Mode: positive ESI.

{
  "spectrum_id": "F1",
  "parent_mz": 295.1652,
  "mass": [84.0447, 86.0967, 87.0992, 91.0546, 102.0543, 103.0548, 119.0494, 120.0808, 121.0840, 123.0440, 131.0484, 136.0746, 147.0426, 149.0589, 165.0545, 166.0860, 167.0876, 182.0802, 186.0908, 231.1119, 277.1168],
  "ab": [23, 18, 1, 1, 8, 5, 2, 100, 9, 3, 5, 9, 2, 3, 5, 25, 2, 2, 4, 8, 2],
  "ion": ["C4H6NO+", "C5H12N+", "", "", "C4H8NO2+", "C8H7+", "", "", "", "", "C9H7O+", "C8H10NO+", "", "", "C9H9O3+", "C9H12NO2+", "", "", "C12H12NO+", "C13H15N2O2+ (C2H8O2 lost)", ""]
}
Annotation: [M+H]+ of C15H22N2O4; a weak lead is H-Leu-Tyr-OH, CC(C)CC(N)C(=O)NC(Cc1ccc(O)cc1)C(=O)O or something close to it. Class: Carboxylic acids and derivatives. Confidence 0.50. Retention 69 s.
Candidates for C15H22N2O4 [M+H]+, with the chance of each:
  50% H-Leu-Tyr-OH, CC(C)CC(N)C(=O)NC(Cc1ccc(O)cc1)C(=O)O
  11% Ile-Tyr, CCC(C)C(N)C(=O)NC(Cc1ccc(O)cc1)C(=O)O
  39% other

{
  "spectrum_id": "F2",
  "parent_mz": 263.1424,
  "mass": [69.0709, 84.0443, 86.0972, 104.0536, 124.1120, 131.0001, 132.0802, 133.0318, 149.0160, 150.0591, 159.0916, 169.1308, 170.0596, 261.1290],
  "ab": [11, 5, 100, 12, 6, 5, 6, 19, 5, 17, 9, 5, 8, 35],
  "ion": ["C5H9+", "C4H6NO+", "C5H12N+", "C4H10NS+", "C8H14N+", "", "C9H10N+", "C5H9O2S+", "", "C5H12NO2S+", "C10H11N2+", "C9H17N2O+ (C2H6O2S lost)", "", ""]
}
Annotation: [M+H]+ of C11H22N2O3S; a weak lead is Leu-met, CSCCC(NC(=O)C(N)CC(C)C)C(=O)O or something close to it. Class: Carboxylic acids and derivatives. A better scan would help confirm this. Confidence 0.51. Retention 69 s.
Candidates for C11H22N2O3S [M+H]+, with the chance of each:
  4% CCCCC(N)C(=O)NC(CCSC)C(=O)O
  3% Leu-met, CSCCC(NC(=O)C(N)CC(C)C)C(=O)O
  3% H-Ile-Met-OH, CCC(C)C(N)C(=O)NC(CCSC)C(=O)O
  90% other

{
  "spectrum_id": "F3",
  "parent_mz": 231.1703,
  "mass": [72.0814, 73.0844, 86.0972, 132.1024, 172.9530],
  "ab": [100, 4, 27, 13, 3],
  "ion": ["C4H10N+", "", "C5H12N+", "C6H14NO2+ (C5H9NO lost)", ""]
}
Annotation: Ion C11H23N2O3+, likely [M+H]+ of C11H22N2O3; structure open. Class: Carboxylic acids and derivatives. A better scan would help confirm this. Confidence 0.81. Retention 75 s.
Candidates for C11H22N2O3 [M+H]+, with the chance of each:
  32% Valylleucine, CC(C)CC(NC(=O)C(N)C(C)C)C(=O)O
  6% ValylIsoleucine, CCC(C)C(NC(=O)C(N)C(C)C)C(=O)O
  62% other

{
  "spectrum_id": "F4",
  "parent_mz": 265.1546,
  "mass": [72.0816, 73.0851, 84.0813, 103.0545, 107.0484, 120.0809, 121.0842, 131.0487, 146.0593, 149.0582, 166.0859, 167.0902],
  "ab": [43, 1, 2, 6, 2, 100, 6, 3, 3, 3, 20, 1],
  "ion": ["C4H10N+", "", "", "C8H7+", "", "", "", "", "", "", "C9H12NO2+ (C5H9NO lost)", ""]
}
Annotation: Ion C14H21N2O3+, likely [M+H]+ of C14H20N2O3; structure open. Class: Carboxylic acids and derivatives. Confidence 1.00. Retention 133 s.
Candidates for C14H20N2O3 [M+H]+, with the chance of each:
  10% Valylphenylalanine, CC(C)C(N)C(=O)NC(Cc1ccccc1)C(=O)O
  90% other

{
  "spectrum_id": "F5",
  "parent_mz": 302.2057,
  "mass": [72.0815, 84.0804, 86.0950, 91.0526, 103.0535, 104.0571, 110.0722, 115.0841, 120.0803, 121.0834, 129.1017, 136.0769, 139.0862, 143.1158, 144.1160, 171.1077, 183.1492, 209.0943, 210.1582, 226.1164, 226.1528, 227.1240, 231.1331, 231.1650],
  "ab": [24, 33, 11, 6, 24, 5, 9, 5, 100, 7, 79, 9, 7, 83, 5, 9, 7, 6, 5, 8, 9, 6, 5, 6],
  "ion": ["C4H10N+", "C5H10N+", "C5H12N+", "C7H7+", "C8H7+", "", "", "", "", "", "", "C8H10NO+", "C7H11N2O+", "C7H15N2O+", "", "", "C10H19N2O+", "", "C11H20N3O+ (C3H8O3 lost)", "", "C11H20N3O2+ (C3H8O2 lost)", "C12H19O4+ (C2H9N3 lost)", "C10H19N2O4+ (C4H9N lost)", ""]
}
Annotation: Ion C14H28N3O4+, likely [M+H]+ of C14H27N3O4; structure open. A better scan would help confirm this. Confidence 0.88. Retention 150 s.
Candidates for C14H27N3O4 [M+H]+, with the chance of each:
  10% Ala-Leu-Val, CC(C)CC(NC(=O)C(C)N)C(=O)NC(C(=O)O)C(C)C
  9% Ala-Ile-Val, CCC(C)C(NC(=O)C(C)N)C(=O)NC(C(=O)O)C(C)C
  81% other

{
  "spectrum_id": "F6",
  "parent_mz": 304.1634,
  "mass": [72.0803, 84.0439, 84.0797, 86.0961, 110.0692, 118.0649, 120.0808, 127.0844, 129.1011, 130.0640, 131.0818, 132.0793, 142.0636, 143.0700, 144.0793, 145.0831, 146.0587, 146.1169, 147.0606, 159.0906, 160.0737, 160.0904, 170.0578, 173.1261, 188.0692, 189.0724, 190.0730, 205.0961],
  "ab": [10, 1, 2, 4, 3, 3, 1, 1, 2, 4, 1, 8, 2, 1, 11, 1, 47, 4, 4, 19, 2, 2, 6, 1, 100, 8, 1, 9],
  "ion": ["C4H10N+", "", "", "C5H12N+", "", "", "", "", "", "C9H8N+", "", "C9H10N+", "", "", "C10H10N+", "", "C9H8NO+", "C7H16NO2+", "", "C10H11N2+", "", "", "C11H8NO+", "", "C11H10NO2+", "", "", "C11H13N2O2+ (C5H9NO lost)"]
}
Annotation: [M+H]+ of C16H21N3O3; a weak lead is Val-trp, CC(C)C(N)C(=O)NC(Cc1c[nH]c2ccccc12)C(=O)O or something close to it. Class: Carboxylic acids and derivatives. Confidence 0.63. Retention 157 s.
Candidates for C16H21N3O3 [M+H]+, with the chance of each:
  63% Val-trp, CC(C)C(N)C(=O)NC(Cc1c[nH]c2ccccc12)C(=O)O
  7% 2-(2-aminopentanoylamino)-3-(1H-indol-3-yl)propanoic acid, CCCC(N)C(=O)NC(Cc1c[nH]c2ccccc12)C(=O)O
  4% tryptophylvaline, CC(C)C(NC(=O)C(N)Cc1c[nH]c2ccccc12)C(=O)O
  26% other

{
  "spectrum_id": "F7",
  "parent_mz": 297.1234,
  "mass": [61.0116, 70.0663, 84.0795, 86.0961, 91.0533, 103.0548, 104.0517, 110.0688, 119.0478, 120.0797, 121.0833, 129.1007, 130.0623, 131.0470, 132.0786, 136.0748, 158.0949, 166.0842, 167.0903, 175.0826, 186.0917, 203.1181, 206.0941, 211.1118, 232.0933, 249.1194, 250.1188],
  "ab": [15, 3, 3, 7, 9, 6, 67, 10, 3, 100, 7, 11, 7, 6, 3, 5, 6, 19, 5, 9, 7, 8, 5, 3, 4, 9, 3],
  "ion": ["C2H5S+", "", "", "C5H12N+", "C7H7+", "C8H7+", "C4H10NS+", "", "", "", "", "", "", "C9H7O+", "", "C8H10NO+", "C11H12N+", "C9H12NO2+", "", "", "", "", "", "", "", "C13H17N2O3+ (CH4S lost)", ""]
}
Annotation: [M+H]+ of C14H20N2O3S; a weak lead is H-Met-Phe-OH, CSCCC(N)C(=O)NC(Cc1ccccc1)C(=O)O or something close to it. Class: Carboxylic acids and derivatives. Confidence 0.67. Retention 165 s.
Candidates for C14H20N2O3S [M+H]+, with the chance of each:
  67% H-Met-Phe-OH, CSCCC(N)C(=O)NC(Cc1ccccc1)C(=O)O
  33% other

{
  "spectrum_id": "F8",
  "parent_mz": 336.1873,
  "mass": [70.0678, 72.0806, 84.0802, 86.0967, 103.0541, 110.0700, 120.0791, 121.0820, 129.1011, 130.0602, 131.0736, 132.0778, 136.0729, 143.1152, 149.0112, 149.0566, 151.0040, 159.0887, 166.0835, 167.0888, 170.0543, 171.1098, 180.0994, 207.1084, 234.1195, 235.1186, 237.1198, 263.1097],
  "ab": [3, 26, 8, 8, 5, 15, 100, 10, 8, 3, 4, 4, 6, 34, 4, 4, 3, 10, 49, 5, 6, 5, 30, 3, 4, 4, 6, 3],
  "ion": ["", "C4H10N+", "C5H10N+", "C5H12N+", "C8H7+", "C5H8N3+", "", "", "", "", "", "", "", "", "", "C4H9N2O4+", "", "", "C9H12NO2+", "", "C6H8N3O3+", "", "C10H14NO2+", "", "", "", "C12H17N2O3+ (C5H9NO lost)", ""]
}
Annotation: [M+H]+ of C17H25N3O4; a weak lead is Val-Ala-Phe, CC(NC(=O)C(N)C(C)C)C(=O)NC(Cc1ccccc1)C(=O)O or something close to it. Class: Polypeptides. Confidence 0.54. Retention 172 s.
Candidates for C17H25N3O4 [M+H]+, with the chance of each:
  54% Val-Ala-Phe, CC(NC(=O)C(N)C(C)C)C(=O)NC(Cc1ccccc1)C(=O)O
  4% Ala-Val-Phe, CC(N)C(=O)NC(C(=O)NC(Cc1ccccc1)C(=O)O)C(C)C
  42% other

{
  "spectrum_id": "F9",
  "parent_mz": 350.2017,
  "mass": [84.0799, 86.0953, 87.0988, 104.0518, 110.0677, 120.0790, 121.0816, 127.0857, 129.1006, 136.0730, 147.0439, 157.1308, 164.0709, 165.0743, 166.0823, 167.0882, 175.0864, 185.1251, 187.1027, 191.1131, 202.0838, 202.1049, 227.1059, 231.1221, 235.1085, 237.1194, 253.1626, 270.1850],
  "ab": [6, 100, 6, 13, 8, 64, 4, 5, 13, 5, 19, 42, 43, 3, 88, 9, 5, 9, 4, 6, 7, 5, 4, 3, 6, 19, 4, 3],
  "ion": ["C5H10N+", "C5H12N+", "", "", "", "", "", "C6H11N2O+", "", "", "C9H7O2+", "", "C9H10NO2+", "", "C4H12N3O4+", "", "C10H11N2O+", "", "", "", "C12H12NO2+", "C9H16NO4+", "C15H15O2+", "", "", "C12H17N2O3+", "", ""]
}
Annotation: Ion C18H28N3O4+, likely [M+H]+ of C18H27N3O4; structure open. A better scan would help confirm this. Confidence 0.87. Retention 192 s.
Candidates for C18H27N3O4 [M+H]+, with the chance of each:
  11% Phe-Leu-Ala, CC(C)CC(NC(=O)C(N)Cc1ccccc1)C(=O)NC(C)C(=O)O
  6% Phe-Ala-Ile, CCC(C)C(NC(=O)C(C)NC(=O)C(N)Cc1ccccc1)C(=O)O
  5% Phe-Ile-Ala, CCC(C)C(NC(=O)C(N)Cc1ccccc1)C(=O)NC(C)C(=O)O
  78% other

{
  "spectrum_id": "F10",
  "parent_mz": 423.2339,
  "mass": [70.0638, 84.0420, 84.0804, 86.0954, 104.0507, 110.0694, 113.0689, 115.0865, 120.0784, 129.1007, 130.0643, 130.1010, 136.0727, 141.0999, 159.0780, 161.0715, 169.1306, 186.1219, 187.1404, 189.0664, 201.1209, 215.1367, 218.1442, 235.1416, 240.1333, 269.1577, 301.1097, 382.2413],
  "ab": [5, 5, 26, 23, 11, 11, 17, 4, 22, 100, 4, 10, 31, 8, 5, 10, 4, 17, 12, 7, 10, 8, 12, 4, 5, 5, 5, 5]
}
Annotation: Low-mass fragments fit 86.0954 C5H12N+, 84.0804 C5H10N+, 70.0638 C4H8N+. No formula scored well. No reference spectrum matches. Retention 198 s.

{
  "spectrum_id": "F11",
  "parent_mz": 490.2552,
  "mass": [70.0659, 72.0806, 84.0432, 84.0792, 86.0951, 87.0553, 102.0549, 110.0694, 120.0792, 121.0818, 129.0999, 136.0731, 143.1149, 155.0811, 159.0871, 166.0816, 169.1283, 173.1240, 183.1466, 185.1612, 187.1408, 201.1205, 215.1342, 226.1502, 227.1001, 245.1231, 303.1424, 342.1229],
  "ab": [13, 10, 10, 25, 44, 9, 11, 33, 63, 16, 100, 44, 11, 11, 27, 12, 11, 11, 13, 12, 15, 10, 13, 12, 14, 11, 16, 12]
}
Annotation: Low-mass fragments fit 102.0549 C4H8NO2+, 87.0553 C3H7N2O+, 86.0951 C5H12N+, 84.0792 C5H10N+, 72.0806 C4H10N+, 70.0659 C4H8N+. No formula scored well. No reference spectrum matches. Retention 199 s.

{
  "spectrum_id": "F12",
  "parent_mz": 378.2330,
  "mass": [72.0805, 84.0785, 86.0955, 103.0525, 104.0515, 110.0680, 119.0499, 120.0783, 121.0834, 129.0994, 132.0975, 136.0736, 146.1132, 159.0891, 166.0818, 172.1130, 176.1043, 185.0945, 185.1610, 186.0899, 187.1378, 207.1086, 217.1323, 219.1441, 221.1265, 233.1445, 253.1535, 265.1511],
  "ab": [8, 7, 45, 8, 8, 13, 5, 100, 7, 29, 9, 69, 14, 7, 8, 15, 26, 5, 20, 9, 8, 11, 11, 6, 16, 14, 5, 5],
  "ion": ["C4H10N+", "C5H10N+", "C5H12N+", "C8H7+", "", "", "C8H7O+", "", "", "", "", "C8H10NO+", "", "C10H11N2+", "C4H12N3O4+", "C12H14N+", "", "C13H13O+", "", "C12H12NO+", "", "", "C13H17N2O+", "", "C12H17N2O2+", "", "C13H21N2O3+", "C14H21N2O3+"]
}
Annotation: [M+H]+ of C20H31N3O4; a weak lead is Val-Ile-Phe, CCC(C)C(NC(=O)C(N)C(C)C)C(=O)NC(Cc1ccccc1)C(=O)O or something close to it. Class: Polypeptides. A better scan would help confirm this. Confidence 0.51. Retention 204 s.
Candidates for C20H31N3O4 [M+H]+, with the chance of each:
  15% Val-Leu-Phe, CC(C)CC(NC(=O)C(N)C(C)C)C(=O)NC(Cc1ccccc1)C(=O)O
  6% Val-Ile-Phe, CCC(C)C(NC(=O)C(N)C(C)C)C(=O)NC(Cc1ccccc1)C(=O)O
  79% other

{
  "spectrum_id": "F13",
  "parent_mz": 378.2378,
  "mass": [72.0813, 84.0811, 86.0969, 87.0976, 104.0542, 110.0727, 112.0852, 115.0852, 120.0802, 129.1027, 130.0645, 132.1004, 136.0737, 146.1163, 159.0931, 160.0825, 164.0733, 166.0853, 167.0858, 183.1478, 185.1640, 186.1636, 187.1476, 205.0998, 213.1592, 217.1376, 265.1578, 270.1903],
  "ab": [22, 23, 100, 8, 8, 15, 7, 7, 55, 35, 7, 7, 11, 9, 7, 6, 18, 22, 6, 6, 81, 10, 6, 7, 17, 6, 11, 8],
  "ion": ["C4H10N+", "C5H10N+", "C5H12N+", "", "", "", "C5H10N3+", "C5H11N2O+", "", "", "C9H8N+", "C6H14NO2+", "C8H10NO+", "C7H16NO2+", "", "", "", "C9H12NO2+", "", "C10H19N2O+", "C10H21N2O+", "", "C14H19+", "C16H13+", "C11H21N2O2+", "", "C19H21O+", ""]
}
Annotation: [M+H]+ of C20H31N3O4; a weak lead is Leu-Val-Phe, CC(C)CC(N)C(=O)NC(C(=O)NC(Cc1ccccc1)C(=O)O)C(C)C or something close to it. Class: Polypeptides. Confidence 0.52. Retention 210 s.
Candidates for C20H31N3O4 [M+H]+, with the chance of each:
  17% Leu-Val-Phe, CC(C)CC(N)C(=O)NC(C(=O)NC(Cc1ccccc1)C(=O)O)C(C)C
  9% Ile-Val-Phe, CCC(C)C(N)C(=O)NC(C(=O)NC(Cc1ccccc1)C(=O)O)C(C)C
  3% Val-Ile-Phe, CCC(C)C(NC(=O)C(N)C(C)C)C(=O)NC(Cc1ccccc1)C(=O)O
  71% other

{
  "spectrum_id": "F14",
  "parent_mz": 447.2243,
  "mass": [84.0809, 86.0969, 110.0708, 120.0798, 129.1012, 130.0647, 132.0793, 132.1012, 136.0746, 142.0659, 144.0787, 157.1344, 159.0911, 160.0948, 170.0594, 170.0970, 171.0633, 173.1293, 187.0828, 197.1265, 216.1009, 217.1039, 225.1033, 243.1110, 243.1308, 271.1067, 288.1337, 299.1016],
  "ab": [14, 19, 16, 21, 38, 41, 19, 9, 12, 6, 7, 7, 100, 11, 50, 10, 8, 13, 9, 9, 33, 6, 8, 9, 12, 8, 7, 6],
  "ion": ["C5H10N+", "C5H12N+", "C5H8N3+", "", "", "C9H8N+", "C9H10N+", "C6H14NO2+", "C8H10NO+", "C10H8N+", "C10H10N+", "C8H17N2O+", "C10H11N2+", "", "C11H8NO+", "C12H12N+", "", "C8H17N2O2+", "C6H11N4O3+", "C10H17N2O2+", "C13H14NO2+", "", "C14H13N2O+", "C14H15N2O2+", "", "C15H15N2O3+", "", "C16H15N2O4+"]
}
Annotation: Ion C22H31N4O6+, likely [M+H]+ of C22H30N4O6; structure open. Confidence 0.98. Retention 216 s.
Candidates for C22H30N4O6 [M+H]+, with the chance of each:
  13% CC(C)CC(NC(=O)C(CCC(=O)O)NC(=O)C(N)Cc1c[nH]c2ccccc12)C(=O)O
  7% CCC(C)C(NC(=O)C(CCC(=O)O)NC(=O)C(N)Cc1c[nH]c2ccccc12)C(=O)O
  80% other

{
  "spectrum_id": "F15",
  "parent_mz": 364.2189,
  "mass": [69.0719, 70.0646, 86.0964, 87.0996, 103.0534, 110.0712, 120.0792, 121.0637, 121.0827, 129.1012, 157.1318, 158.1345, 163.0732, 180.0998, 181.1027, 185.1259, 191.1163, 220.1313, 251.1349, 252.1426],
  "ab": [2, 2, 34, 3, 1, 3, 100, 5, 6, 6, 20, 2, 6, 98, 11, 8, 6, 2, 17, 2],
  "ion": ["", "", "C5H12N+", "", "", "", "", "C8H9O+", "", "", "C8H17N2O+", "", "", "C10H14NO2+", "", "C9H17N2O2+", "C11H15N2O+", "", "C13H19N2O3+", ""]
}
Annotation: Best ion formula, uncertain: C19H30N3O4+. A better scan would help confirm this. Confidence 0.66. Retention 222 s.
Candidates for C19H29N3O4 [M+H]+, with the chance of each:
  9% COC(=O)C(Cc1ccccc1)NC(=O)C(C)NC(=O)C(N)CC(C)C (in silico)
  3% COC(=O)C(Cc1ccccc1)NC(=O)C(CC(C)C)NC(=O)C(C)N (in silico)
  88% other

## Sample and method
Sample origin: Mus musculus
Mass spectrometer: impact
Method: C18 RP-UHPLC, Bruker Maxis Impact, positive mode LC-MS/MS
